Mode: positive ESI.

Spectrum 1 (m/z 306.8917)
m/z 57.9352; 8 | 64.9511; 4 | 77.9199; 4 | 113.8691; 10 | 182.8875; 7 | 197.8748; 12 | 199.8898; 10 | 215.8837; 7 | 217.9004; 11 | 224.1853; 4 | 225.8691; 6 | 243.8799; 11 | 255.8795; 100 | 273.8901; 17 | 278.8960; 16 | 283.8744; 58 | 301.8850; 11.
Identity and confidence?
Likely inorganic or metal-containing ion. Observed at 0.2 min.

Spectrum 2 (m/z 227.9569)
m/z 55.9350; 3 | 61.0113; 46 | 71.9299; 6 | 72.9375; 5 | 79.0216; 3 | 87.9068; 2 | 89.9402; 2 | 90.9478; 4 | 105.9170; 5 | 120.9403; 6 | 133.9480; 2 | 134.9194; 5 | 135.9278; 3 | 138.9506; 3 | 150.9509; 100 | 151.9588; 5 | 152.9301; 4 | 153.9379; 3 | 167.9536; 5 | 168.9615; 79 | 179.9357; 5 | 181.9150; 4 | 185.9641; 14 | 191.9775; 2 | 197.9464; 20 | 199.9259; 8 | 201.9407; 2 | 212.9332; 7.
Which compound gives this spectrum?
Likely inorganic or metal-containing ion. Observed at 0.3 min.

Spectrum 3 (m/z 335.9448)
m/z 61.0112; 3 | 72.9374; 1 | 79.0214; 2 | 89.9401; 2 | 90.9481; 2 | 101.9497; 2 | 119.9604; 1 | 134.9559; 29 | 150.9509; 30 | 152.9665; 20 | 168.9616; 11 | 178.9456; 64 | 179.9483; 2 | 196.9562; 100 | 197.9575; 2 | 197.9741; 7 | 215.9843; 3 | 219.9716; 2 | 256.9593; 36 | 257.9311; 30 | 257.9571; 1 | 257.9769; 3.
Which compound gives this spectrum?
Likely inorganic or metal-containing ion. Observed at 0.4 min.

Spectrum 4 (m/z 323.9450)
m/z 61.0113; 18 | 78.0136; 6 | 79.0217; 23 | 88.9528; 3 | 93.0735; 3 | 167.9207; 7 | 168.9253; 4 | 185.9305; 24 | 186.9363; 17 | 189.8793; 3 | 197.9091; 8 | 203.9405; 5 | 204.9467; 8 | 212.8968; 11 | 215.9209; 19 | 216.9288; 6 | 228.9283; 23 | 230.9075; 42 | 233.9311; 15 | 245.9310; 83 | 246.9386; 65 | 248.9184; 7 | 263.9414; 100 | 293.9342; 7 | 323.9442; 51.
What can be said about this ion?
Likely inorganic or metal-containing ion. Observed at 0.3 min.

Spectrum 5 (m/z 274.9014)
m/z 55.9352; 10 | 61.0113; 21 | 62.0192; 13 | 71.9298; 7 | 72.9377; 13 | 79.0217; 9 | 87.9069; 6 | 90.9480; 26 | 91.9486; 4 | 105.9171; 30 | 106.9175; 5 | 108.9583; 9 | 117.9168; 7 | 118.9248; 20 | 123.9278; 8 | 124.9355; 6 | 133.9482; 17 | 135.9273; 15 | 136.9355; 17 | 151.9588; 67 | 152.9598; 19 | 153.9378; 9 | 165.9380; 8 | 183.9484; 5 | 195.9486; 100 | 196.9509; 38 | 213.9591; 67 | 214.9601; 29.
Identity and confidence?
Likely inorganic or metal-containing ion. Observed at 0.3 min.

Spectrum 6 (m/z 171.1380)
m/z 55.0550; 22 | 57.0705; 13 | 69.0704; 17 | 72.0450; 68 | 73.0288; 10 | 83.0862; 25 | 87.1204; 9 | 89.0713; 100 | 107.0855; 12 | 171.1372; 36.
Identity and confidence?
Ion C10H19O2+, likely [M+H]+ of C10H18O2; structure open. Observed at 0.1 min.

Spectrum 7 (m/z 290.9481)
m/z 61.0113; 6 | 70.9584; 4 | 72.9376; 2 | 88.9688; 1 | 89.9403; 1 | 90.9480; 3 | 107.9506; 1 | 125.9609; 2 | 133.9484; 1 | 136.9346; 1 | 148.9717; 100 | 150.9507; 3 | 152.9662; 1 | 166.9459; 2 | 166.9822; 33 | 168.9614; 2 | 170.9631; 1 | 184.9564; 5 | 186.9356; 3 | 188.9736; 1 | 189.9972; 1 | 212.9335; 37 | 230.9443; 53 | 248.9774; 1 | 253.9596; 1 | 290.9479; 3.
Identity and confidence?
Likely inorganic or metal-containing ion. Observed at 0.3 min.

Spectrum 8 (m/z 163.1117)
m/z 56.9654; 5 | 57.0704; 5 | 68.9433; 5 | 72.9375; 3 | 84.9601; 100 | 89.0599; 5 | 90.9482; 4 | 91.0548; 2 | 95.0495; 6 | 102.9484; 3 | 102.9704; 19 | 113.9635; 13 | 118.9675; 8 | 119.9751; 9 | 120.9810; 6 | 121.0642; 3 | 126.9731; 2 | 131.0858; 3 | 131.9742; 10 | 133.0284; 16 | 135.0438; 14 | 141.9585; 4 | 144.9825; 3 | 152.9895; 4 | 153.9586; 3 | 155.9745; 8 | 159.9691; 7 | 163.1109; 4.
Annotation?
Best ion formula, uncertain: C11H15O+. The call may need more than this one scan. Some main peaks are unassigned, so the spectrum may be mixed. Observed at 0.2 min.

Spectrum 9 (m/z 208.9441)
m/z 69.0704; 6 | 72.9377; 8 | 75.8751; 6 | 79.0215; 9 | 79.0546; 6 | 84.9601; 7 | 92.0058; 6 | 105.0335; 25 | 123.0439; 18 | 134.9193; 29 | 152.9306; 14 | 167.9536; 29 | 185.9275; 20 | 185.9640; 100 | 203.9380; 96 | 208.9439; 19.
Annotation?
Likely inorganic or metal-containing ion. Observed at 0.2 min.

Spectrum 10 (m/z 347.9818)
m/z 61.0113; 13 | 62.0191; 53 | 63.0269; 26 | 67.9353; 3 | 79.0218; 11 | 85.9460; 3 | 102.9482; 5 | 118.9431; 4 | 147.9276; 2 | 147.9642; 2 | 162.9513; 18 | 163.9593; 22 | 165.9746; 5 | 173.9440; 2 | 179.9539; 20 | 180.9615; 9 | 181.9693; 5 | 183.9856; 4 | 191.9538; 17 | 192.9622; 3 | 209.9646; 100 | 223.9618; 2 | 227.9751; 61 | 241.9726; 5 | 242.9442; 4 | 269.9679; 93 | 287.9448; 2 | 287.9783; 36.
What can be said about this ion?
Likely inorganic or metal-containing ion. Observed at 0.3 min.

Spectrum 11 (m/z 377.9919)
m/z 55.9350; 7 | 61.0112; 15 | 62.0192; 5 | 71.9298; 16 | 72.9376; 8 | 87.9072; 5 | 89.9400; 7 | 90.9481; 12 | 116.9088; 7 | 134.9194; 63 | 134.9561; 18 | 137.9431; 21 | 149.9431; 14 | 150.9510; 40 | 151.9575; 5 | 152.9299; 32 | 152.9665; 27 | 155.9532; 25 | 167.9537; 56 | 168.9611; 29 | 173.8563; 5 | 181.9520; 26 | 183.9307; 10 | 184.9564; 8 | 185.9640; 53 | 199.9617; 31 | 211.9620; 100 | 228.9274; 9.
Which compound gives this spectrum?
Likely inorganic or metal-containing ion. Observed at 0.4 min.

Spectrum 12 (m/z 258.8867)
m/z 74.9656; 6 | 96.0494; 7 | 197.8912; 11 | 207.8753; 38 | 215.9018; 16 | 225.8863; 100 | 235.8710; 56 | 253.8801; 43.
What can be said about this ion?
Likely inorganic or metal-containing ion. Observed at 0.2 min.

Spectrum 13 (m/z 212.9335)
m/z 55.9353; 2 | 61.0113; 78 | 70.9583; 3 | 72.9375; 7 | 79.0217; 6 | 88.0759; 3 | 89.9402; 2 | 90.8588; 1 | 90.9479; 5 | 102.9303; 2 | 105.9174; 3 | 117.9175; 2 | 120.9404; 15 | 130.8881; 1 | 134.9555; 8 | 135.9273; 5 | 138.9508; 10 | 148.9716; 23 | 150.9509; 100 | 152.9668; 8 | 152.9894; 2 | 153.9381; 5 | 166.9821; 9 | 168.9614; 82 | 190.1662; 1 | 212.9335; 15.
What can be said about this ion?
Likely inorganic or metal-containing ion. Observed at 0.3 min.

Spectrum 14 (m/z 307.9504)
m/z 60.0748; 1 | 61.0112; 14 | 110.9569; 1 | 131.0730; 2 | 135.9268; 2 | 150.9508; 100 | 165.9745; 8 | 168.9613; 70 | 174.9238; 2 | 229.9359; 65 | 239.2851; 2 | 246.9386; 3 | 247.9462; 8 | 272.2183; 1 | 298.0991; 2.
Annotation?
Likely inorganic or metal-containing ion. Observed at 0.3 min.

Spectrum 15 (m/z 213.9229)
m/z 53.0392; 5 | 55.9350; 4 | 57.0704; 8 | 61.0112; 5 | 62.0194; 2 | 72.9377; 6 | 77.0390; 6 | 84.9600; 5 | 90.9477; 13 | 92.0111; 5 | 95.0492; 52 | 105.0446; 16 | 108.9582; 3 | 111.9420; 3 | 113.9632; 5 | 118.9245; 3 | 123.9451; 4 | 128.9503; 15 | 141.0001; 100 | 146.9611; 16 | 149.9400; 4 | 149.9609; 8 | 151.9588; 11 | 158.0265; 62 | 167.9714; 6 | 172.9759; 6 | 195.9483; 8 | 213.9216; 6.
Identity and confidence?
Unknown. Observed at 0.2 min.

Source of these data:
Acquired on: LTQ Orbitrap
This injection: run type: standard; material: pure plant-derived natural compound; method: pos ionization mode, LTQ Orbitrap
Dataset: MSMS-Chooser-[PF017796-01]
Keywords: Natural Products, Plant isolated compounds, Pure Compounds
